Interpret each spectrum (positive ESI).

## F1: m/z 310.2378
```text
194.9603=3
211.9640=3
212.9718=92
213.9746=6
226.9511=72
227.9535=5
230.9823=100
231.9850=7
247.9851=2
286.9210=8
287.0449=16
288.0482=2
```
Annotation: Composition C18H32NO3+; not identified further. This scan alone may not settle the call. Much of the strong signal is not assigned to this ion. Retention time: 13 s.

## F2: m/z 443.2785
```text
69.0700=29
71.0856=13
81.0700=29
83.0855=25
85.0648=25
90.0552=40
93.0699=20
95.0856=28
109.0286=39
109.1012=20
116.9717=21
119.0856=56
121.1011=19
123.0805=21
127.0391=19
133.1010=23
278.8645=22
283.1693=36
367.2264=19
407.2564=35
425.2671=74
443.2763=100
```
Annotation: Mass differences fit H2O to 425.2671, 2 H2O to 407.2564. Low-mass fragments fit 119.0856 C9H11+, 109.0286 C6H5O2+, 90.0552 C3H8NO2+, 81.0700 C6H9+, 69.0700 C5H9+. Ranked ion formulas (unconfirmed): C22H40ClN4O3+ 0.16. Retention time: 13 s.

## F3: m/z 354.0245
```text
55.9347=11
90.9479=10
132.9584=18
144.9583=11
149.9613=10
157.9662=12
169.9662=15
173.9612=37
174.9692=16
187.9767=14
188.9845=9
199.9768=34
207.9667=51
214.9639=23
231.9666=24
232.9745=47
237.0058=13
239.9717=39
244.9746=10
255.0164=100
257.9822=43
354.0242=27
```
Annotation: Likely inorganic or metal-containing ion. Confidence 0.80. Retention time: 20 s.

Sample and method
Source: Alternaria
Instrument: Q Exactive
Preparation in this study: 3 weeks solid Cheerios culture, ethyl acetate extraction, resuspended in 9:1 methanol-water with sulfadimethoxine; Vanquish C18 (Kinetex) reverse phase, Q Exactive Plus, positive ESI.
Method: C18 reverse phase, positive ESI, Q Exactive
Time: 3 weeks
Extract: ethyl acetate
Material: fungal culture extract
Dataset: Chemical and Genetic Fungal Diversity
